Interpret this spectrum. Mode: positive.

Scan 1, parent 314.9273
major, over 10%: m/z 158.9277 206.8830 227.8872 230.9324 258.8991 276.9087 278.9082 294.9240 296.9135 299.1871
Reads as inorganic or metal-containing ion. (p = 0.65). It comes off at 2.2 min.

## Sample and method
Organism or sample type: Homo sapiens
Instrument: maXis
Preparation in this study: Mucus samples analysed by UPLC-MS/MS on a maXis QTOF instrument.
Material: lung mucus (sputum)
Project: CF sinusitis samples
Keywords: cystic fibrosis, sinusitis, sputum
